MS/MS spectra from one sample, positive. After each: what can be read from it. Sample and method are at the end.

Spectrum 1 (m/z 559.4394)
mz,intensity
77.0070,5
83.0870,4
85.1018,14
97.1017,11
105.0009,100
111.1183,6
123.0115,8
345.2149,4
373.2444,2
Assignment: Small ions: 97.1017 C7H13+, 85.1018 C6H13+. Observed at 431 s.

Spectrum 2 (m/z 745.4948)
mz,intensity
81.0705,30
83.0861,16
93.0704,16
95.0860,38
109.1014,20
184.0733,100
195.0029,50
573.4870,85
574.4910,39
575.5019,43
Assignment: Small ions: 109.1014 C8H13+, 95.0860 C7H11+, 93.0704 C7H9+, 83.0861 C6H11+, 81.0705 C6H9+. Observed at 466 s.

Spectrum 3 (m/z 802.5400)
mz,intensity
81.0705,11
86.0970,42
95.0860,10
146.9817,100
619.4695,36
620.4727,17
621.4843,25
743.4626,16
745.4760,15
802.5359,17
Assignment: Probably PC 36:5, C44H78NO8P, as [M+Na]+. This ion alone may not settle the call. Confidence 0.73. Observed at 403 s.
Peak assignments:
  81.0705: C6H9+
  86.0970: C5H12N+
  95.0860: C7H11+
  146.9817: C2H5NaO4P+
  743.4626: C41H69NaO8P+ loss of C3H9N
  802.5359: precursor

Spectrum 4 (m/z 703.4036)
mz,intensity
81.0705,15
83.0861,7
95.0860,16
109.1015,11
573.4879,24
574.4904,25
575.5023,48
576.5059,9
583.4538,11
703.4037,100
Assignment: Small ions: 109.1015 C8H13+, 95.0860 C7H11+, 83.0861 C6H11+, 81.0705 C6H9+. Observed at 392 s.

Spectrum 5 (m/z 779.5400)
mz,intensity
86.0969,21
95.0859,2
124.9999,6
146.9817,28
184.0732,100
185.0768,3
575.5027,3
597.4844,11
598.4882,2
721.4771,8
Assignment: Composition C42H78NNaO8P+; not identified further. Class: Glycerophospholipids. The selected precursor is its M+1 isotope peak. Confidence 0.92. Observed at 465 s.

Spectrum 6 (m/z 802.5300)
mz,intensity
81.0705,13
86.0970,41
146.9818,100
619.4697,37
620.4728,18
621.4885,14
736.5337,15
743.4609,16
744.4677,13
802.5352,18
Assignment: Neutral losses: C3H9N to 743.4609. Small ions: 86.0970 C5H12N+, 81.0705 C6H9+. Observed at 382 s.

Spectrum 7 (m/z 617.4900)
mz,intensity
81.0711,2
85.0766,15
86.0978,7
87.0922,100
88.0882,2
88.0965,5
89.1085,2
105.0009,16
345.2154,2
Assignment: Small ions: 87.0922 C4H11N2+, 85.0766 C4H9N2+. Observed at 400 s.

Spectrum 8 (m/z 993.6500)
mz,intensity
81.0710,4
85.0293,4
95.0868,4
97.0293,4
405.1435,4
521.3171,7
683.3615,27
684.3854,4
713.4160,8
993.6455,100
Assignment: Small ions: 97.0293 C5H5O2+, 85.0293 C4H5O2+. Observed at 443 s.

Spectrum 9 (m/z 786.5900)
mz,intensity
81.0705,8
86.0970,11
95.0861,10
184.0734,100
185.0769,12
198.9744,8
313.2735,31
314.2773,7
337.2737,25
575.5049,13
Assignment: Small ions: 95.0861 C7H11+, 86.0970 C5H12N+, 81.0705 C6H9+. Observed at 419 s.

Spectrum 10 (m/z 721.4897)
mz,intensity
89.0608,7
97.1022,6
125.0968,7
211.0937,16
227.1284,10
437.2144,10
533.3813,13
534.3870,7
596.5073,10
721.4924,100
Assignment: Best ion formula, uncertain: C39H70NaO10+. Observed at 371 s.
Peak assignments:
  97.1022: C7H13+
  125.0968: C8H13O+
  211.0937: C9H16NaO4+
  227.1284: C12H19O4+
  437.2144: C21H34NaO8+
  533.3813: C30H54NaO6+
  721.4924: precursor

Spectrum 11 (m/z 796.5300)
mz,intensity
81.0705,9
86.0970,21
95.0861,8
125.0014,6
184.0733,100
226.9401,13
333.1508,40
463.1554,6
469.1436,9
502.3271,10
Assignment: Small ions: 95.0861 C7H11+, 86.0970 C5H12N+, 81.0705 C6H9+. Observed at 468 s.

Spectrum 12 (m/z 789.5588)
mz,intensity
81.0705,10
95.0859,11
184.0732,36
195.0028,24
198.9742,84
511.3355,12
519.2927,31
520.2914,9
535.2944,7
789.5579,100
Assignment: Small ions: 95.0859 C7H11+, 81.0705 C6H9+. Observed at 427 s.

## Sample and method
Organism or sample type: Zea mays
Acquired on: Q-Exactive
Sample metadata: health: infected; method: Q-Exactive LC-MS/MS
Study: 3D-Maize I
